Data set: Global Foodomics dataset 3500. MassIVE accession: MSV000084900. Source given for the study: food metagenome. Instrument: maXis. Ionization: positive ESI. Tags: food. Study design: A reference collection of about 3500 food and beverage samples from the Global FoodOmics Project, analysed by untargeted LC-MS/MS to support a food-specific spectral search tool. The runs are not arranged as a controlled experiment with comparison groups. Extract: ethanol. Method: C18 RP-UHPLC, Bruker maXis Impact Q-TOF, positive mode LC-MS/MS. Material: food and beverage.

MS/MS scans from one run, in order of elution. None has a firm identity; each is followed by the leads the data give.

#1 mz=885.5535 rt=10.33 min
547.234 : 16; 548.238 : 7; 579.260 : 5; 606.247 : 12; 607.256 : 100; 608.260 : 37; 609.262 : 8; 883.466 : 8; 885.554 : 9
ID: C55H73N4O6+; most likely C55H72N4O6 as [M+H]+. No structure assigned. Class: Tetrapyrroles and derivatives. Confidence 0.88.
Annotated peaks: 547.234 = C33H31N4O4+; 579.260 = C34H35N4O5+; 606.247 = C35H34N4O6+•; 607.256 = C35H35N4O6+; 885.554 = C55H73N4O6+ precursor
Chance of each structure for C55H72N4O6 [M+H]+: C=CC1=C(C)C2=NC1=CC1=NC(=C(CC)C1=CO)C=c1[nH]c3c(c1C)C(=O)C(C(=O)OC)C=3C1=NC(=C2)C(C)C1CCC(=O)OCC=C(C)CCCC(C)CCCC(C)CCCC(C)C (30%); C=CC1=C(C)C2=NC1=CC1=NC(=CC3=NC4=C(C5=NC(=C2)C(C)C5CCC(=O)OCC=C(C)CCCC(C)CCCC(C)CCCC(C)C)C(O)(C(=O)OC)C(=O)C4=C3C)C(CC)=C1C (7%); C=CC1=C2C=C3N=C(C=c4[nH]c5c(c4C)C(=O)C(C(=O)OC)C=5C4=NC(=CC(=N2)C1=CO)C(C)C4CCC(=O)OCC=C(C)CCCC(C)CCCC(C)CCCC(C)C)C(CC)=C3C (4%); something else (59%)

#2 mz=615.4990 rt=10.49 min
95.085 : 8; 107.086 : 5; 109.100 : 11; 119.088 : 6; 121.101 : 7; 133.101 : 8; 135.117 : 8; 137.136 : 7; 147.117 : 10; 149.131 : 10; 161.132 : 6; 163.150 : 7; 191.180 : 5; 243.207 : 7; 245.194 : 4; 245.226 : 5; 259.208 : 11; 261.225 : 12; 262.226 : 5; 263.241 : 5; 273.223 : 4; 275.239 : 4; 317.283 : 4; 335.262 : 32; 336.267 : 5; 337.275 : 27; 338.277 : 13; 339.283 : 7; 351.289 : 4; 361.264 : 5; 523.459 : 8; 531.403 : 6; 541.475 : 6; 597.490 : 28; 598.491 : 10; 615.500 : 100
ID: Ion formula C39H67O5+; adduct and structure open. This scan alone may not settle the call.

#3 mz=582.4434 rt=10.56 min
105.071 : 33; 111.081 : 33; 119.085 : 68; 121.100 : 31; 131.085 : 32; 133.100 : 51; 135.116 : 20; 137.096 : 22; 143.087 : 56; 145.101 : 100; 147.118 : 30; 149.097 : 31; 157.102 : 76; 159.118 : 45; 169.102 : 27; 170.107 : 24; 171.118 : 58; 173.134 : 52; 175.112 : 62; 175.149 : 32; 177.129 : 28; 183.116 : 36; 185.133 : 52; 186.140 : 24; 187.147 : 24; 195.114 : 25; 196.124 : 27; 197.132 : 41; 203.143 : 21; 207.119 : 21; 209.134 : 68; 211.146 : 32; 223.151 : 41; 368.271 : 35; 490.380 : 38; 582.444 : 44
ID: By mass alone: 173.134 C13H17+, 169.102 C13H13+, 159.118 C12H15+, 157.102 C12H13+, 149.097 C10H13O+, 111.081 C7H11O+.

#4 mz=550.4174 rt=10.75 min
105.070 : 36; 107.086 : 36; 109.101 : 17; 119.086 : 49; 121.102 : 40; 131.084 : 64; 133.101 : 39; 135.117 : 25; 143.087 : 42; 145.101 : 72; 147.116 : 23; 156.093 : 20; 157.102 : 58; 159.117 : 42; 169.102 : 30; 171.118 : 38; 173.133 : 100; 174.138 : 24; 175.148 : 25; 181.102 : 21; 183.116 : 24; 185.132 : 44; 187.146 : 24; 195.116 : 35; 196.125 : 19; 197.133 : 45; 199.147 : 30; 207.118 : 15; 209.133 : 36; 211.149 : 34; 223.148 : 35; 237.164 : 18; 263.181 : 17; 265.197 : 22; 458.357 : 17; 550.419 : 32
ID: By mass alone: 173.133 C13H17+, 171.118 C13H15+, 169.102 C13H13+, 159.117 C12H15+, 157.102 C12H13+, 145.101 C11H13+, 135.117 C10H15+, 133.101 C10H13+, 121.102 C9H13+, 119.086 C9H11+, 107.086 C8H11+, 105.070 C8H9+.

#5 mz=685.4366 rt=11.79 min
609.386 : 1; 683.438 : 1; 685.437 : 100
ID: Ion formula C42H63NaO4P+; adduct and structure open. This ion alone may not settle the call.

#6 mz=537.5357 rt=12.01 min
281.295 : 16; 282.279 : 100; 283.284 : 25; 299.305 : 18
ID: Tentatively N-[2-(hexadecanoylamino)ethyl]hexadecanamide, CCCCCCCCCCCCCCCC(=O)NCCNC(=O)CCCCCCCCCCCCCCC or a related isomer (C34H68N2O2, [M+H]+). Class: Fatty Acyls. Confidence 0.68.
Annotated peaks: 281.295 = C18H37N2+; 282.279 = C18H36NO+
Chance of each structure for C34H68N2O2 [M+H]+: N-[2-(hexadecanoylamino)ethyl]hexadecanamide, CCCCCCCCCCCCCCCC(=O)NCCNC(=O)CCCCCCCCCCCCCCC (68%); something else (32%)

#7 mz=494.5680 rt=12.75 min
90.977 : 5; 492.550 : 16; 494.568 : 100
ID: Ion formula C34H72N+; adduct and structure open. This scan alone may not settle the call.

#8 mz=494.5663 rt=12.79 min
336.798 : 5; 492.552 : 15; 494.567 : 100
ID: Ion formula C34H72N+; adduct and structure open.

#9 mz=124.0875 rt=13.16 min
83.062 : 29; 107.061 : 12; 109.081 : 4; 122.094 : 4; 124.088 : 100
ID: Ion formula probably C6H10N3+.

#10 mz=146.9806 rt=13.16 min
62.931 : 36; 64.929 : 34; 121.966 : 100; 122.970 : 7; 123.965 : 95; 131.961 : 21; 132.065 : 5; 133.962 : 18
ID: Reads as inorganic or metal-containing ion. Confidence 0.80.

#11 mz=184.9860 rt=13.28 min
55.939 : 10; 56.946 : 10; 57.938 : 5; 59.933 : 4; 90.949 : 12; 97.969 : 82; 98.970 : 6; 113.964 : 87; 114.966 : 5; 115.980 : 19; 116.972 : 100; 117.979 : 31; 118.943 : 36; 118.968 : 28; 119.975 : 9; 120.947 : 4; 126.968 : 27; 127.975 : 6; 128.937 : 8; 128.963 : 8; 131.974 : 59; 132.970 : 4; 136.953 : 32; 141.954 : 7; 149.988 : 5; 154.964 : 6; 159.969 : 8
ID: Reads as inorganic or metal-containing ion. Confidence 0.80.

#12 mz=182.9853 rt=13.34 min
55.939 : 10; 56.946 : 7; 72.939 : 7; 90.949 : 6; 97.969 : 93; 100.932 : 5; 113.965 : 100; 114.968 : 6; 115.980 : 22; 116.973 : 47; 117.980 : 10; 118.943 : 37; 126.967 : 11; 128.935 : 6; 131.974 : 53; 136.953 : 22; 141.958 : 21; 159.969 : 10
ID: Reads as inorganic or metal-containing ion. Confidence 0.80.
